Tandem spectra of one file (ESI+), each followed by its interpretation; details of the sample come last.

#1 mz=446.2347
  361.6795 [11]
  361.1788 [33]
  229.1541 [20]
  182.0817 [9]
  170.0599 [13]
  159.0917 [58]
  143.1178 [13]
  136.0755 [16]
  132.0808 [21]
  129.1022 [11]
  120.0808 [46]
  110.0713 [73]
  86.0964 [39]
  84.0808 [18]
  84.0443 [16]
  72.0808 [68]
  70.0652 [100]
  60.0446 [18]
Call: Fragments with one fitting formula: 159.0917 C10H11N2+, 143.1178 C7H15N2O+, 132.0808 C9H10N+, 129.1022 C6H13N2O+, 120.0808 C8H10N+, 110.0713 C5H8N3+, 86.0964 C5H12N+, 84.0808 C5H10N+, 84.0443 C4H6NO+, 72.0808 C4H10N+, 70.0652 C4H8N+, 60.0446 C2H6NO+. Often a marker: 159.0917 (tryptophan immonium), 120.0808 (phenylalanine immonium), 110.0713 (histidine immonium); isomers are possible. It comes off at 3.6 min.

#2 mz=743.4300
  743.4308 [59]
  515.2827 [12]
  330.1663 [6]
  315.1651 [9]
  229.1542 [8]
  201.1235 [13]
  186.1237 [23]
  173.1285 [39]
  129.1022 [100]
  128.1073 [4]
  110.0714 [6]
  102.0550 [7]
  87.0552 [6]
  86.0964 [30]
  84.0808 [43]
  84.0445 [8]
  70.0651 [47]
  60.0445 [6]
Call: Fragments with one fitting formula: 173.1285 C8H17N2O2+, 129.1022 C6H13N2O+, 110.0714 C5H8N3+, 102.0550 C4H8NO2+, 87.0552 C3H7N2O+, 86.0964 C5H12N+, 84.0808 C5H10N+, 84.0445 C4H6NO+, 70.0651 C4H8N+, 60.0445 C2H6NO+. Often a marker: 86.0964 (leucine or isoleucine immonium), 84.0808 (lysine or pipecolate immonium), 70.0651 (proline immonium); isomers are possible. It comes off at 3.6 min.

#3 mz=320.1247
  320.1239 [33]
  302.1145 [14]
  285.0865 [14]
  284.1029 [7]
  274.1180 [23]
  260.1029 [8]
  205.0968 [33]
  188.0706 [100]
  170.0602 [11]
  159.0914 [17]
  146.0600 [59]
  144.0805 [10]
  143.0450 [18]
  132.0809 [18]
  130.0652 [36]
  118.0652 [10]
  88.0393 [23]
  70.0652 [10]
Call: [M+H]+ of C15H17N3O5; a weak lead is aspartyltryptophan, NC(CC(=O)O)C(=O)NC(Cc1c[nH]c2ccccc12)C(=O)O or something close to it. Likely class: Carboxylic acids and derivatives. Confidence 0.70. It comes off at 3.4 min.
Fragment ions: 70.0652 C4H8N+; 88.0393 C3H6NO2+; 118.0652 C8H8N+; 130.0652 C9H8N+; 132.0809 C9H10N+; 143.0450 C5H7N2O3+; 144.0805 C10H10N+; 146.0600 C9H8NO+; 159.0914 C10H11N2+; 170.0602 C11H8NO+; 188.0706 C11H10NO2+; 205.0968 C11H13N2O2+; 260.1029 C13H14N3O3+ loss of C2H4O2; 274.1180 C14H16N3O3+ loss of CH2O2; 284.1029 C15H14N3O3+ loss of 2 H2O; 285.0865 C15H13N2O4+ loss of H2O + NH3; 302.1145 C15H16N3O4+ loss of H2O; 320.1239 precursor
Possible structures for C15H17N3O5 [M+H]+ (probability): aspartyltryptophan, NC(CC(=O)O)C(=O)NC(Cc1c[nH]c2ccccc12)C(=O)O 0.70; NC(CC(=O)NC(Cc1c[nH]c2ccccc12)C(=O)O)C(=O)O 0.03; not listed 0.27

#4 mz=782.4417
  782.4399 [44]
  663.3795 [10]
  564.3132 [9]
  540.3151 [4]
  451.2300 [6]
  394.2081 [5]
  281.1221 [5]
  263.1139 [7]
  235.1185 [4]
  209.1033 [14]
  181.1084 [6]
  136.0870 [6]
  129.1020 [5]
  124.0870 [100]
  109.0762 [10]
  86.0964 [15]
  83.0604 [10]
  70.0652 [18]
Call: Tentative composition C35H60N9O11+. Confidence 0.77. It comes off at 3.5 min.
Fragment ions: 70.0652 C4H8N+; 83.0604 C4H7N2+; 86.0964 C5H12N+; 109.0762 C6H9N2+; 124.0870 C6H10N3+; 129.1020 C6H13N2O+; 136.0870 C7H10N3+; 181.1084 C8H13N4O+; 209.1033 C9H13N4O2+; 263.1139 C12H15N4O3+; 782.4399 precursor

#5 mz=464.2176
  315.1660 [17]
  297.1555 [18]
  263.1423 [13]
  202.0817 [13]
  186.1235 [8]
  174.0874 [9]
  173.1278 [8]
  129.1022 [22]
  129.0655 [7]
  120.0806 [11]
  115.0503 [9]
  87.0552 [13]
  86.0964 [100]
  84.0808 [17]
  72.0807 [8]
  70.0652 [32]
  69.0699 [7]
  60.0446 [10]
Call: Likely formula C18H33N5O7S ([M+H]+, ion C18H34N5O7S+). Likely class: Polypeptides. Confidence 0.83. It comes off at 3.6 min.
Fragment ions: 60.0446 C2H6NO+; 69.0699 C5H9+; 70.0652 C4H8N+; 72.0807 C4H10N+; 84.0808 C5H10N+; 86.0964 C5H12N+; 87.0552 C3H7N2O+; 115.0503 C4H7N2O2+; 120.0806 C8H10N+; 129.0655 C5H9N2O2+; 129.1022 C6H13N2O+; 173.1278 C8H17N2O2+; 174.0874 C6H12N3O3+; 186.1235 C8H16N3O2+; 202.0817 C7H12N3O4+; 263.1423 C11H23N2O3S+; 297.1555 C13H21N4O4+; 315.1660 C13H23N4O5+
Possible structures for C18H33N5O7S [M+H]+ (probability): CCC(C)C(NC(=O)C(CO)NC(=O)C(N)CC(N)=O)C(=O)NC(CCSC)C(=O)O (in silico) 0.10; CSCCC(NC(=O)C(CC(C)C)NC(=O)C(CO)NC(=O)C(N)CC(N)=O)C(=O)O (in silico) 0.06; not listed 0.84

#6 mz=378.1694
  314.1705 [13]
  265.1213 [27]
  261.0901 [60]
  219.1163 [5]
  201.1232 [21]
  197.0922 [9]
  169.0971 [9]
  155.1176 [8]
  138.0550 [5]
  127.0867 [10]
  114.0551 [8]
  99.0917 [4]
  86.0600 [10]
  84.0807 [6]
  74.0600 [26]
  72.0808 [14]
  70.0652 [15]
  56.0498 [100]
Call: Likely formula C15H27N3O6S ([M+H]+, ion C15H28N3O6S+). Confidence 0.78. It comes off at 3.5 min.
Fragment ions: 56.0498 C3H6N+; 70.0652 C4H8N+; 72.0808 C4H10N+; 74.0600 C3H8NO+; 84.0807 C5H10N+; 86.0600 C4H8NO+; 99.0917 C5H11N2+; 114.0551 C5H8NO2+; 127.0867 C6H11N2O+; 138.0550 C7H8NO2+; 155.1176 C8H15N2O+; 169.0971 C8H13N2O2+; 197.0922 C9H13N2O3+; 201.1232 C9H17N2O3+; 219.1163 C9H19N2O2S+; 261.0901 C10H17N2O4S+; 265.1213 C10H21N2O4S+; 314.1705 C14H24N3O5+ loss of CH4OS
Possible structures for C15H27N3O6S [M+H]+ (probability): Met-Glu-Val, CSCCC(N)C(=O)NC(CCC(=O)O)C(=O)NC(C(=O)O)C(C)C 0.11; CSCCC(NC=O)C(=O)NC(C(=O)NC(C(=O)O)C(C)C)C(C)O (in silico) 0.04; COC(=O)C(CCSC)NC(=O)C(NC(=O)C(C)NC(C)=O)C(C)O (in silico) 0.03; CSCCC(NC(=O)C(NC=O)C(C)O)C(=O)NC(C(=O)O)C(C)C (in silico) 0.03; not listed 0.79

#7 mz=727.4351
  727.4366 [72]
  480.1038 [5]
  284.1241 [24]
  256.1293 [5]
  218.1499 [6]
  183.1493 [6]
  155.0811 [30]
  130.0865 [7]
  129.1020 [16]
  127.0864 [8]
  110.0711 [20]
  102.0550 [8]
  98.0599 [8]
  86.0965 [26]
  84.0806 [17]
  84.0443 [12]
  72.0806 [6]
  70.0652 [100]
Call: Tentative composition C33H59N8O10+. Another ion of the same compound would help confirm this. Confidence 0.64. It comes off at 3.5 min.
Fragment ions: 70.0652 C4H8N+; 72.0806 C4H10N+; 84.0443 C4H6NO+; 84.0806 C5H10N+; 86.0965 C5H12N+; 98.0599 C5H8NO+; 102.0550 C4H8NO2+; 110.0711 C5H8N3+; 127.0864 C6H11N2O+; 129.1020 C6H13N2O+; 130.0865 C6H12NO2+; 155.0811 C7H11N2O2+; 183.1493 C10H19N2O+; 218.1499 C9H20N3O3+; 727.4366 precursor

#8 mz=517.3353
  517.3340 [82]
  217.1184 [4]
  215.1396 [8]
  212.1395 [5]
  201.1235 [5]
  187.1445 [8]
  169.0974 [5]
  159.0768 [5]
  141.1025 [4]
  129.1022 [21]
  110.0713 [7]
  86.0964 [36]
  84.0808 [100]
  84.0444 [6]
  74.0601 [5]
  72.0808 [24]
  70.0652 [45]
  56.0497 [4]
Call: Likely formula C23H44N6O7 ([M+H]+, ion C23H45N6O7+). Confidence 0.73. It comes off at 3.3 min.
Fragment ions: 56.0497 C3H6N+; 70.0652 C4H8N+; 72.0808 C4H10N+; 74.0601 C3H8NO+; 84.0444 C4H6NO+; 84.0808 C5H10N+; 86.0964 C5H12N+; 110.0713 C5H8N3+; 129.1022 C6H13N2O+; 141.1025 C7H13N2O+; 159.0768 C6H11N2O3+; 169.0974 C8H13N2O2+; 187.1445 C9H19N2O2+; 201.1235 C9H17N2O3+; 212.1395 C10H18N3O2+; 215.1396 C10H19N2O3+; 217.1184 C9H17N2O4+; 517.3340 precursor

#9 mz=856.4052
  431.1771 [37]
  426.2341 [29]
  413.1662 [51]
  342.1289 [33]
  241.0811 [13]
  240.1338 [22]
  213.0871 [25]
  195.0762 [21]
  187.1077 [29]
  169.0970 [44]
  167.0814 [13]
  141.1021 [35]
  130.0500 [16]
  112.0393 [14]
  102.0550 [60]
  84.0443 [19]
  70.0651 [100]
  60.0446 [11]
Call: Tentative composition C36H58N9O15+. Confidence 0.66. It comes off at 3.5 min.
Fragment ions: 60.0446 C2H6NO+; 70.0651 C4H8N+; 84.0443 C4H6NO+; 102.0550 C4H8NO2+; 112.0393 C5H6NO2+; 130.0500 C5H8NO3+; 141.1021 C7H13N2O+; 167.0814 C8H11N2O2+; 169.0970 C8H13N2O2+; 187.1077 C8H15N2O3+; 195.0762 C9H11N2O3+; 213.0871 C9H13N2O4+; 240.1338 C11H18N3O3+; 241.0811 C10H13N2O5+
Possible structures for C36H57N9O15 [M+H]+ (probability): CC(=O)NC(CO)C(=O)NC(CCC(=O)O)C(=O)NC(C(=O)NC(C)C(=O)N1CCCC1C(=O)NC(C)C(=O)NC(C)C(=O)N1CCCC1C(=O)NC(C)C(=O)O)C(C)O (in silico) 0.12; not listed 0.88

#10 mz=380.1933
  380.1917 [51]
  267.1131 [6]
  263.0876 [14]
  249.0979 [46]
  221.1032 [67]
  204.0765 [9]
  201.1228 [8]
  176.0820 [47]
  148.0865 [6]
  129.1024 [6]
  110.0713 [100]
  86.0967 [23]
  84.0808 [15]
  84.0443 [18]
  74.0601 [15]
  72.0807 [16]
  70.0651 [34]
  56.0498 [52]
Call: Tentative composition C17H26N5O5+. Confidence 0.80. It comes off at 3.5 min.
Fragment ions: 56.0498 C3H6N+; 70.0651 C4H8N+; 72.0807 C4H10N+; 74.0601 C3H8NO+; 84.0443 C4H6NO+; 84.0808 C5H10N+; 86.0967 C5H12N+; 110.0713 C5H8N3+; 129.1024 C6H13N2O+; 148.0865 C8H10N3+; 176.0820 C9H10N3O+; 201.1228 C9H17N2O3+; 204.0765 C10H10N3O2+; 221.1032 C10H13N4O2+; 249.0979 C11H13N4O3+; 267.1131 C16H15N2O2+; 380.1917 precursor

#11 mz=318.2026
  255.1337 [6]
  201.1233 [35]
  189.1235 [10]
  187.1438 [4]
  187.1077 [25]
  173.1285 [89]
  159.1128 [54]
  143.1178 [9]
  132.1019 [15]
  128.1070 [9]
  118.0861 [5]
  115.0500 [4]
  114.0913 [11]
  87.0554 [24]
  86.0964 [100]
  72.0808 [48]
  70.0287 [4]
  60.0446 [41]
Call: [M+H]+ of C14H27N3O5; a weak lead is Ser-Val-Leu, CC(C)CC(NC(=O)C(NC(=O)C(N)CO)C(C)C)C(=O)O or something close to it. Likely class: Carboxylic acids and derivatives. Confidence 0.52. It comes off at 3.7 min.
Fragment ions: 60.0446 C2H6NO+; 70.0287 C3H4NO+; 72.0808 C4H10N+; 86.0964 C5H12N+; 87.0554 C3H7N2O+; 114.0913 C6H12NO+; 118.0861 C5H12NO2+; 128.1070 C7H14NO+; 132.1019 C6H14NO2+; 143.1178 C7H15N2O+; 159.1128 C7H15N2O2+; 173.1285 C8H17N2O2+; 187.1077 C8H15N2O3+; 189.1235 C8H17N2O3+; 201.1233 C9H17N2O3+; 255.1337 C12H19N2O4+ loss of C2H9NO
Possible structures for C14H27N3O5 [M+H]+ (probability): Ser-Val-Ile, CCC(C)C(NC(=O)C(NC(=O)C(N)CO)C(C)C)C(=O)O 0.20; Ser-Val-Leu, CC(C)CC(NC(=O)C(NC(=O)C(N)CO)C(C)C)C(=O)O 0.15; Ser-Leu-Val, CC(C)CC(NC(=O)C(N)CO)C(=O)NC(C(=O)O)C(C)C 0.07; not listed 0.58

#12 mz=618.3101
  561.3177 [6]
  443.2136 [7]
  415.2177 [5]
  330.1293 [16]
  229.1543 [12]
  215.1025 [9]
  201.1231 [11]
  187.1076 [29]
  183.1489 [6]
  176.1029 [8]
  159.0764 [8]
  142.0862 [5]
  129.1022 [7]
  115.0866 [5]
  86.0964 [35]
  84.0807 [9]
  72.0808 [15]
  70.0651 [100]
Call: Likely formula C25H43N7O11 ([M+H]+, ion C25H44N7O11+). Likely class: Carboxylic acids and derivatives. Confidence 0.88. It comes off at 3.5 min.
Fragment ions: 70.0651 C4H8N+; 72.0808 C4H10N+; 84.0807 C5H10N+; 86.0964 C5H12N+; 115.0866 C5H11N2O+; 129.1022 C6H13N2O+; 142.0862 C7H12NO2+; 159.0764 C6H11N2O3+; 176.1029 C6H14N3O3+; 183.1489 C10H19N2O+; 187.1076 C8H15N2O3+; 201.1231 C9H17N2O3+; 215.1025 C9H15N2O4+; 229.1543 C11H21N2O3+; 443.2136 C19H31N4O8+
Possible structures for C25H43N7O11 [M+H]+ (probability): CCC(C)C(NC(=O)C(CC(=O)O)NC(=O)C(NC(=O)C(N)CC(=O)O)C(C)C)C(=O)NC(CCCNC(N)=O)C(=O)O (in silico) 0.11; not listed 0.89

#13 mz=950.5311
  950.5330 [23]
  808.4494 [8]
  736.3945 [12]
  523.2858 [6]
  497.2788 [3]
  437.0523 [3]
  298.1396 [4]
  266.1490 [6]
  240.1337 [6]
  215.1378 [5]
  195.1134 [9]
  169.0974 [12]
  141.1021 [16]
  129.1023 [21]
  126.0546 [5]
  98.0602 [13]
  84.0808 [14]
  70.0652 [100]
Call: Likely formula C43H71N11O13 ([M+H]+, ion C43H72N11O13+). Likely class: Polypeptides. Confidence 0.78. It comes off at 3.4 min.
Fragment ions: 70.0652 C4H8N+; 84.0808 C5H10N+; 98.0602 C5H8NO+; 126.0546 C6H8NO2+; 129.1023 C6H13N2O+; 141.1021 C7H13N2O+; 169.0974 C8H13N2O2+; 195.1134 C10H15N2O2+; 240.1337 C11H18N3O3+; 266.1490 C13H20N3O3+; 736.3945 C28H54N11O12+; 808.4494 C32H62N11O13+; 950.5330 precursor

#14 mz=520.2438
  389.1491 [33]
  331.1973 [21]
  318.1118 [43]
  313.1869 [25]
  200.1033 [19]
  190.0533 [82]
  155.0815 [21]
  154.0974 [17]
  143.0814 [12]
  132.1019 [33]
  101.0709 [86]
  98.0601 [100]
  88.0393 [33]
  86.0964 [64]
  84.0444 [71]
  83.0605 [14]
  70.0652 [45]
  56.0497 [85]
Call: Fragments with one fitting formula: 155.0815 C7H11N2O2+, 154.0974 C7H12N3O+, 143.0814 C6H11N2O2+, 132.1019 C6H14NO2+, 101.0709 C4H9N2O+, 98.0601 C5H8NO+, 88.0393 C3H6NO2+, 86.0964 C5H12N+, 84.0444 C4H6NO+, 83.0605 C4H7N2+, 70.0652 C4H8N+, 56.0497 C3H6N+. Often a marker: 86.0964 (leucine or isoleucine immonium), 84.0444 (glutamate or glutamine fragment), 70.0652 (proline immonium); isomers are possible. Ranked ion formulas (unconfirmed): C29H34N3O6+, score 0.22. It comes off at 3.7 min.

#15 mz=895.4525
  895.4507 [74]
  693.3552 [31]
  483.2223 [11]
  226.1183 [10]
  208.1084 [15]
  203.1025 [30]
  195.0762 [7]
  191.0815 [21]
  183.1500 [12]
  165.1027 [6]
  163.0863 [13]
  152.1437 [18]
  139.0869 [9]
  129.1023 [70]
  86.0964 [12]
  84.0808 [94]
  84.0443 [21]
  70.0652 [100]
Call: Likely formula C39H62N10O14 ([M+H]+, ion C39H63N10O14+). Confidence 0.77. It comes off at 3.6 min.
Fragment ions: 70.0652 C4H8N+; 84.0443 C4H6NO+; 84.0808 C5H10N+; 86.0964 C5H12N+; 129.1023 C6H13N2O+; 139.0869 C7H11N2O+; 152.1437 C10H18N+; 163.0863 C9H11N2O+; 165.1027 C9H13N2O+; 183.1500 C10H19N2O+; 191.0815 C10H11N2O2+; 195.0762 C9H11N2O3+; 203.1025 C8H15N2O4+; 208.1084 C10H14N3O2+; 226.1183 C10H16N3O3+; 895.4507 precursor

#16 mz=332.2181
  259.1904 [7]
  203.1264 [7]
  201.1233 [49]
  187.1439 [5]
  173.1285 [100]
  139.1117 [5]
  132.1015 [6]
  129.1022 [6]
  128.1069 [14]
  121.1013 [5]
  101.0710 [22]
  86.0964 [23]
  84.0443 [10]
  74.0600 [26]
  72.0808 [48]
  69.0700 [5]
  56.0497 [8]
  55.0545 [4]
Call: Likely formula C15H29N3O5 ([M+H]+, ion C15H30N3O5+). Confidence 0.96. It comes off at 3.7 min.
Fragment ions: 55.0545 C4H7+; 56.0497 C3H6N+; 69.0700 C5H9+; 72.0808 C4H10N+; 74.0600 C3H8NO+; 84.0443 C4H6NO+; 86.0964 C5H12N+; 101.0710 C4H9N2O+; 121.1013 C9H13+; 128.1069 C7H14NO+; 129.1022 C6H13N2O+; 132.1015 C6H14NO2+; 139.1117 C9H15O+; 173.1285 C8H17N2O2+; 187.1439 C9H19N2O2+; 201.1233 C9H17N2O3+; 259.1904 C14H27O4+ loss of CH3N3O
Possible structures for C15H29N3O5 [M+H]+ (probability): Thr-Val-Leu, CC(C)CC(NC(=O)C(NC(=O)C(N)C(C)O)C(C)C)C(=O)O 0.20; Thr-Val-Ile, CCC(C)C(NC(=O)C(NC(=O)C(N)C(C)O)C(C)C)C(=O)O 0.14; not listed 0.66

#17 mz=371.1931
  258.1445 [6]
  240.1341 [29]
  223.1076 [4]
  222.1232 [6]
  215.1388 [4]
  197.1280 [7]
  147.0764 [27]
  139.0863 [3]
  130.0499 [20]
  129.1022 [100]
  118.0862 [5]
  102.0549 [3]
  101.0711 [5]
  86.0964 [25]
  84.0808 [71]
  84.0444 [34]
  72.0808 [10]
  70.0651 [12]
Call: Tentative composition C16H27N4O6+. Confidence 0.54. It comes off at 3.4 min.
Fragment ions: 70.0651 C4H8N+; 72.0808 C4H10N+; 84.0444 C4H6NO+; 84.0808 C5H10N+; 86.0964 C5H12N+; 101.0711 C4H9N2O+; 118.0862 C5H12NO2+; 129.1022 C6H13N2O+; 130.0499 C5H8NO3+; 147.0764 C5H11N2O3+; 197.1280 C10H17N2O2+; 222.1232 C11H16N3O2+; 240.1341 C11H18N3O3+; 258.1445 C11H20N3O4+

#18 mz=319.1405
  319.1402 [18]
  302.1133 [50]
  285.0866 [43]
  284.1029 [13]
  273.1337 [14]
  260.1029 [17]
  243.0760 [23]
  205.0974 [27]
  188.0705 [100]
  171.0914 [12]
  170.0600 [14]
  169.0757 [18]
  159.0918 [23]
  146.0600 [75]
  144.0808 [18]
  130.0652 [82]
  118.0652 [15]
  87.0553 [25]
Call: Likely Asn-Trp, NC(=O)CC(N)C(=O)NC(Cc1c[nH]c2ccccc12)C(=O)O or a close isomer (C15H18N4O4, [M+H]+). Likely class: Carboxylic acids and derivatives. Confidence 0.72. It comes off at 3.3 min.
Fragment ions: 87.0553 C3H7N2O+; 118.0652 C8H8N+; 130.0652 C9H8N+; 144.0808 C10H10N+; 146.0600 C9H8NO+; 159.0918 C10H11N2+; 169.0757 C11H9N2+; 170.0600 C11H8NO+; 171.0914 C11H11N2+; 188.0705 C11H10NO2+; 205.0974 C11H13N2O2+; 243.0760 C13H11N2O3+ loss of C2H8N2O; 260.1029 C13H14N3O3+ loss of C2H5NO; 273.1337 C14H17N4O2+ loss of CH2O2; 284.1029 C15H14N3O3+ loss of H2O + NH3; 302.1133 C15H16N3O4+ loss of NH3; 319.1402 precursor
Possible structures for C15H18N4O4 [M+H]+ (probability): Asn-Trp, NC(=O)CC(N)C(=O)NC(Cc1c[nH]c2ccccc12)C(=O)O 0.72; not listed 0.28

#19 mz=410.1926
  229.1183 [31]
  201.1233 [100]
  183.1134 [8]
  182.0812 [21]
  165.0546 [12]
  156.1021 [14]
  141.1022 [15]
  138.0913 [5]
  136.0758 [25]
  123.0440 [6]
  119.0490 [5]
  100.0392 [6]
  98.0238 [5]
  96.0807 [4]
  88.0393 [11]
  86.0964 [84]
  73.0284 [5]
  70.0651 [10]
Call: [M+H]+ of C19H27N3O7; a weak lead is Asp-Ile-Tyr, CCC(C)C(NC(=O)C(N)CC(=O)O)C(=O)NC(Cc1ccc(O)cc1)C(=O)O or something close to it. Likely class: Polypeptides. Confidence 0.52. It comes off at 3.6 min.
Fragment ions: 70.0651 C4H8N+; 73.0284 C3H5O2+; 86.0964 C5H12N+; 88.0393 C3H6NO2+; 96.0807 C6H10N+; 98.0238 C4H4NO2+; 100.0392 C4H6NO2+; 119.0490 C8H7O+; 123.0440 C7H7O2+; 136.0758 C8H10NO+; 138.0913 C8H12NO+; 141.1022 C7H13N2O+; 156.1021 C8H14NO2+; 165.0546 C9H9O3+; 182.0812 C9H12NO3+; 183.1134 C9H15N2O2+; 201.1233 C9H17N2O3+; 229.1183 C10H17N2O4+
Possible structures for C19H27N3O7 [M+H]+ (probability): Asp-Ile-Tyr, CCC(C)C(NC(=O)C(N)CC(=O)O)C(=O)NC(Cc1ccc(O)cc1)C(=O)O 0.32; Asp-Leu-Tyr, CC(C)CC(NC(=O)C(N)CC(=O)O)C(=O)NC(Cc1ccc(O)cc1)C(=O)O 0.08; not listed 0.60

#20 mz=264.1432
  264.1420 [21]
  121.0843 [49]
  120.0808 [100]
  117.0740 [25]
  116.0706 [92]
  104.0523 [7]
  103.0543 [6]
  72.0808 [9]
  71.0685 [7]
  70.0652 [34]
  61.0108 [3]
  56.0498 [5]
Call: Fragments with one fitting formula: 120.0808 C8H10N+, 116.0706 C5H10NO2+, 103.0543 C8H7+, 72.0808 C4H10N+, 70.0652 C4H8N+, 56.0498 C3H6N+. Often a marker: 120.0808 (phenylalanine immonium), 70.0652 (proline immonium); isomers are possible. It comes off at 3.6 min.

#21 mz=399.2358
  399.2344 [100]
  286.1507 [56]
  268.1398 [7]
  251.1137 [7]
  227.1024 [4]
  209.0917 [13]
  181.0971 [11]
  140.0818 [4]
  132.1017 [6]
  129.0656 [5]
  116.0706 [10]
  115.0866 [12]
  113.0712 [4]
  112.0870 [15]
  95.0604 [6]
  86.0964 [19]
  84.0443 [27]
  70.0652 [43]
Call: Likely magnesium adduct ion: MgC18H35N2O6+. Confidence 0.51. It comes off at 3.5 min.

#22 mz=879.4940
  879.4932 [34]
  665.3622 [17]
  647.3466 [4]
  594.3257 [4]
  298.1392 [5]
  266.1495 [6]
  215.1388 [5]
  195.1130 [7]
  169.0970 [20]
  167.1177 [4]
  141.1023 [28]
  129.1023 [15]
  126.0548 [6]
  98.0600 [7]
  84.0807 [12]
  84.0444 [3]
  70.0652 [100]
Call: Tentative composition C40H67N10O12+. Confidence 0.59. It comes off at 3.3 min.
Fragment ions: 70.0652 C4H8N+; 84.0807 C5H10N+; 98.0600 C5H8NO+; 126.0548 C6H8NO2+; 129.1023 C6H13N2O+; 141.1023 C7H13N2O+; 169.0970 C8H13N2O2+; 195.1130 C10H15N2O2+; 215.1388 C10H19N2O3+; 266.1495 C13H20N3O3+; 298.1392 C13H20N3O5+; 879.4932 precursor

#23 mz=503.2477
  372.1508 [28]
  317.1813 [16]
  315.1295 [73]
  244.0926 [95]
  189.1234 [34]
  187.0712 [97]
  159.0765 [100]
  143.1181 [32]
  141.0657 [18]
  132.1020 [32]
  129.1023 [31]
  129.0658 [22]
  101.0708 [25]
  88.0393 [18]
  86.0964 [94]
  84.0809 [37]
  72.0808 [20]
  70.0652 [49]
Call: Likely formula C20H34N6O9 ([M+H]+, ion C20H35N6O9+). Confidence 0.78. It comes off at 3.4 min.
Fragment ions: 70.0652 C4H8N+; 72.0808 C4H10N+; 84.0809 C5H10N+; 86.0964 C5H12N+; 88.0393 C3H6NO2+; 101.0708 C4H9N2O+; 129.0658 C5H9N2O2+; 129.1023 C6H13N2O+; 132.1020 C6H14NO2+; 141.0657 C6H9N2O2+; 143.1181 C7H15N2O+; 159.0765 C6H11N2O3+; 187.0712 C7H11N2O4+; 189.1234 C8H17N2O3+; 244.0926 C9H14N3O5+; 315.1295 C12H19N4O6+; 317.1813 C13H25N4O5+; 372.1508 C14H22N5O7+

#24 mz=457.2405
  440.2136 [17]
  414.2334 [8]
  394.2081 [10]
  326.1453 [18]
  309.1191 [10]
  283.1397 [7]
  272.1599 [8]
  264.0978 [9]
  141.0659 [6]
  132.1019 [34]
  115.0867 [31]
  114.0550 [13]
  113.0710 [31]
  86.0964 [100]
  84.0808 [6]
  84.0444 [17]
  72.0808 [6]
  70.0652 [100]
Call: Tentative composition C19H33N6O7+. Confidence 0.78. It comes off at 3.6 min.
Fragment ions: 70.0652 C4H8N+; 72.0808 C4H10N+; 84.0444 C4H6NO+; 84.0808 C5H10N+; 86.0964 C5H12N+; 113.0710 C5H9N2O+; 114.0550 C5H8NO2+; 115.0867 C5H11N2O+; 132.1019 C6H14NO2+; 141.0659 C6H9N2O2+; 264.0978 C12H14N3O4+; 272.1599 C12H22N3O4+; 283.1397 C12H19N4O4+; 309.1191 C13H17N4O5+; 326.1453 C13H20N5O5+; 394.2081 C18H28N5O5+ loss of CH5NO2; 414.2334 C18H32N5O6+ loss of HNCO; 440.2136 C19H30N5O7+ loss of NH3

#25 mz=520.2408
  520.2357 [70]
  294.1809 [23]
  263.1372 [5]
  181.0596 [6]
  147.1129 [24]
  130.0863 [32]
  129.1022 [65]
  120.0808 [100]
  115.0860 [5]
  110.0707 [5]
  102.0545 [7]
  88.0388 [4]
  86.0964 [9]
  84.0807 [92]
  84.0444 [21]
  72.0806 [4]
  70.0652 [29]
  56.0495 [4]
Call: Fragments with one fitting formula: 147.1129 C6H15N2O2+, 130.0863 C6H12NO2+, 129.1022 C6H13N2O+, 120.0808 C8H10N+, 102.0545 C4H8NO2+, 86.0964 C5H12N+, 84.0807 C5H10N+, 84.0444 C4H6NO+, 70.0652 C4H8N+. Often a marker: 120.0808 (phenylalanine immonium), 84.0807 (lysine or pipecolate immonium), 84.0444 (glutamate or glutamine fragment); isomers are possible. It comes off at 3.3 min.

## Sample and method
Source: Homo sapiens
MS platform: Q Exactive
Clinical group: cystic fibrosis
Treatment: before Trikafta
Study: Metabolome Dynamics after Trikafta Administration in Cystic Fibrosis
Tags: Cystic fibrosis, TRIKAFTA
MassIVE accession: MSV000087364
